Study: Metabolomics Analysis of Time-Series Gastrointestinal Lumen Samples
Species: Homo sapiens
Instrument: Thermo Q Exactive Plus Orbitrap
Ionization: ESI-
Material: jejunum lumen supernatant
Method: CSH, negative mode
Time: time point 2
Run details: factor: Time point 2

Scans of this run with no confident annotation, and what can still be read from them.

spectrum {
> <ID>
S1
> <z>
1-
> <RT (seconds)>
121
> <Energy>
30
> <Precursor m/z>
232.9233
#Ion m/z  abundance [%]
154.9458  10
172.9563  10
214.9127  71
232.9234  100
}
Likely inorganic or metal-containing ion. A better scan would help confirm this. Estimated probability 0.77.

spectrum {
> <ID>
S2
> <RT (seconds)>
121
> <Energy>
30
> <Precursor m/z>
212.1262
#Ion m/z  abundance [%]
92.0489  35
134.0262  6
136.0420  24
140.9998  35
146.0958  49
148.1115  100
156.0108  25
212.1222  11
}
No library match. Formula: undetermined. The spectrum may be mixed.

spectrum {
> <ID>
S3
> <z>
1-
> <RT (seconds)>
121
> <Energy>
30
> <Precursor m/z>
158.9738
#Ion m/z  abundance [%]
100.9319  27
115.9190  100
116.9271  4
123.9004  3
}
Likely inorganic or metal-containing ion. Estimated probability 0.80.

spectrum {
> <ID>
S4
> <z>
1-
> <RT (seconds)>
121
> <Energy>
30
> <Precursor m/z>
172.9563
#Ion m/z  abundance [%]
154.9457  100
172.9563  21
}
Tentative composition C7H3Cl2O-. May be an in-source fragment. Estimated probability 0.83.

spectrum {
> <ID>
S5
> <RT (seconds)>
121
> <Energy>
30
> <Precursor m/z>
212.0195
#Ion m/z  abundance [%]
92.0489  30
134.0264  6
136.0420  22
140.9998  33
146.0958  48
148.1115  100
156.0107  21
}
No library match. Formula: undetermined. The spectrum may be mixed.

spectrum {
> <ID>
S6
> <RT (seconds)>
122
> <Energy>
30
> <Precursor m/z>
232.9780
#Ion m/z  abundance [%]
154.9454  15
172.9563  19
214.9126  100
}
Likely inorganic or metal-containing ion. Estimated probability 0.80. The spectrum may be mixed.

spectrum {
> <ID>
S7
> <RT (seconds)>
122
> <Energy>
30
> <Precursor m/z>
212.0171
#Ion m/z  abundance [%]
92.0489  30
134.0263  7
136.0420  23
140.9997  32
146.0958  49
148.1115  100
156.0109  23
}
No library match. Formula: undetermined. The spectrum may be mixed.

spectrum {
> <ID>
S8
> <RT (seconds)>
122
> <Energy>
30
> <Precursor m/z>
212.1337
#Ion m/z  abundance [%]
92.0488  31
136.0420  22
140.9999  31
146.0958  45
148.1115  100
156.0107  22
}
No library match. Formula: undetermined. The spectrum may be mixed.

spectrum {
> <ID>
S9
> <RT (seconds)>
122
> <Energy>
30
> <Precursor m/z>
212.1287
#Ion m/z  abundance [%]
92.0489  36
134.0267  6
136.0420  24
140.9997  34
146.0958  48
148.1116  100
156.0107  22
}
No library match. Tentative formulas, best first: C11H18NO3-, score 0.45. Precursor loses CH2O2 + H2O to 148.1116. The spectrum may be mixed.

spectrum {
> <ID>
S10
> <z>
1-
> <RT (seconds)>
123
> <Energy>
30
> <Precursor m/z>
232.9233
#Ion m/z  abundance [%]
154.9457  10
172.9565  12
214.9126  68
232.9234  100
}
Likely inorganic or metal-containing ion. A better scan would help confirm this. Estimated probability 0.76.

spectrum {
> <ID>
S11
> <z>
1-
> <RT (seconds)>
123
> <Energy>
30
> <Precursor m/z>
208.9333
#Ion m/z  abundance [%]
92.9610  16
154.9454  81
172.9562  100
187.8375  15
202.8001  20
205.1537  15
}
C7H4Cl3O-; most likely C7H5Cl3O as [M-H]-. No structure assigned. A better scan would help confirm this. Estimated probability 0.77.

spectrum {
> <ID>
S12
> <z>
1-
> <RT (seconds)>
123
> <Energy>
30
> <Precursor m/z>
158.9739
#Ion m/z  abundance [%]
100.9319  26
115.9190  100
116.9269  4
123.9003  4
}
Likely inorganic or metal-containing ion. Estimated probability 0.80.

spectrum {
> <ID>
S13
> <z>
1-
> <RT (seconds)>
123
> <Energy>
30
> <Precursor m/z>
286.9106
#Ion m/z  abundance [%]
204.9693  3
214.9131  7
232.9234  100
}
Likely metal adduct ion. Estimated probability 0.62.

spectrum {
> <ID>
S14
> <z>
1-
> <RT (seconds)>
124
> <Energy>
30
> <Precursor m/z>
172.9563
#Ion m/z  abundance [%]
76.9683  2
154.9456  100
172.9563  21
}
Tentative composition C7H3Cl2O-. May be an in-source fragment. Estimated probability 0.82.

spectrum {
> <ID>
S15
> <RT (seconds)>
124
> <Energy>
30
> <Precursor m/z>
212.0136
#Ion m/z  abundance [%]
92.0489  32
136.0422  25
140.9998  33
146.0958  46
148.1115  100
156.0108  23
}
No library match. Formula: undetermined. The spectrum may be mixed.
